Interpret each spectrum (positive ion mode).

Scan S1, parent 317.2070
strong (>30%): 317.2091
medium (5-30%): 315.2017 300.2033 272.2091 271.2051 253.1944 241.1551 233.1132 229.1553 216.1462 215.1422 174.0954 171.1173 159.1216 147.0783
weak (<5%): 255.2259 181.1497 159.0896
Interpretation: Composition C20H29O3+; not identified further. This scan alone may not settle the call. Retention time: 276 s.

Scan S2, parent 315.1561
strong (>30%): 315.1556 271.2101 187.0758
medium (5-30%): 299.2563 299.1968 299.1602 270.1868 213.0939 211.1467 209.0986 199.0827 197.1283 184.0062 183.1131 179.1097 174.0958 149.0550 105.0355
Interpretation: Best ion formula, uncertain: C17H24NaO4+. Retention time: 268 s.

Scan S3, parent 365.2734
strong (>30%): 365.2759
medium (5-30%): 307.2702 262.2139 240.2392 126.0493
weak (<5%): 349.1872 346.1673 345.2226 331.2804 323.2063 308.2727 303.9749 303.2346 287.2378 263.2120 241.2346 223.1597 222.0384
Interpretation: Best ion formula, uncertain: C19H38N2NaO3+. This scan alone may not settle the call. Retention time: 279 s.

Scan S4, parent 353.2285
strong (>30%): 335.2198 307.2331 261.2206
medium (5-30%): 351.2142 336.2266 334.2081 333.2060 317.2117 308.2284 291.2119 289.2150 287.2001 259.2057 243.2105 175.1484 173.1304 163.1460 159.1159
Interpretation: Ion C20H33O5+, likely [M+H]+ of C20H32O5; structure open. This scan alone may not settle the call. Retention time: 276 s.
Peaks: m/z 335.2198 C20H31O4+ loss of H2O; m/z 317.2117 C20H29O3+ loss of 2 H2O; m/z 289.2150 C19H29O2+ loss of CH2O2 + H2O; m/z 287.2001 C19H27O2+ loss of CH6O3; m/z 261.2206 C18H29O+ loss of C2H4O4; m/z 259.2057 C18H27O+ loss of C2H6O4; m/z 243.2105 C18H27+; m/z 175.1484 C13H19+; m/z 173.1304 C13H17+; m/z 163.1460 C12H19+; m/z 159.1159 C12H15+

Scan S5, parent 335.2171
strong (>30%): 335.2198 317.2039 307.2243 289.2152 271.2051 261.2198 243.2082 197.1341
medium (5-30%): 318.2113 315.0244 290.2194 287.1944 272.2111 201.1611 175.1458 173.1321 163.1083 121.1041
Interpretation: Ion C20H31O4+, likely [M+H]+ of C20H30O4; structure open. This scan alone may not settle the call. Retention time: 270 s.
Peaks: m/z 335.2198 C20H31O4+ (precursor); m/z 307.2243 C19H31O3+ loss of CO; m/z 289.2152 C19H29O2+ loss of CH2O2; m/z 271.2051 C19H27O+ loss of CH2O2 + H2O; m/z 261.2198 C18H29O+ loss of C2H2O3; m/z 243.2082 C18H27+ loss of C2H4O4; m/z 201.1611 C15H21+; m/z 175.1458 C13H19+; m/z 173.1321 C13H17+

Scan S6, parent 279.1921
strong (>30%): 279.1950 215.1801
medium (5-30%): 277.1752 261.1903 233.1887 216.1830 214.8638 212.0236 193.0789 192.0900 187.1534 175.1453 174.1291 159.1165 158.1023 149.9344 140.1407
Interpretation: Best ion formula, uncertain: C17H27O3+. This scan alone may not settle the call. Retention time: 281 s.

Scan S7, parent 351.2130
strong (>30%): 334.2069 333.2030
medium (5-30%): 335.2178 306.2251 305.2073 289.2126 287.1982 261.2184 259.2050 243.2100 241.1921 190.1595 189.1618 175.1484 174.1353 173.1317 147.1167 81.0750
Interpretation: Composition C20H31O5+; not identified further. This scan alone may not settle the call. Retention time: 278 s.
Peaks: m/z 333.2030 C20H29O4+ loss of H2O; m/z 305.2073 C19H29O3+ loss of CH2O2; m/z 289.2126 C19H29O2+ loss of CH2O3; m/z 287.1982 C19H27O2+ loss of CH2O2 + H2O; m/z 261.2184 C18H29O+ loss of C2H2O4; m/z 259.2050 C18H27O+ loss of C2H4O4; m/z 243.2100 C18H27+; m/z 241.1921 C18H25+; m/z 189.1618 C14H21+; m/z 175.1484 C13H19+; m/z 173.1317 C13H17+; m/z 147.1167 C11H15+

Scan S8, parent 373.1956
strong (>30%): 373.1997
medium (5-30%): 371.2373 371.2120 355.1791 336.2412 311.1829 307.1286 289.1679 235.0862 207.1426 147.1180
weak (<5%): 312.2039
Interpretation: Composition C20H30NaO5+; not identified further. This ion alone may not settle the call. Retention time: 280 s.

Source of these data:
Species: Homo sapiens
MS platform: maXis
Preparation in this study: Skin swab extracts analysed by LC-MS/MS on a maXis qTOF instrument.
Material: skin swab extract
Project: skin swabs
MassIVE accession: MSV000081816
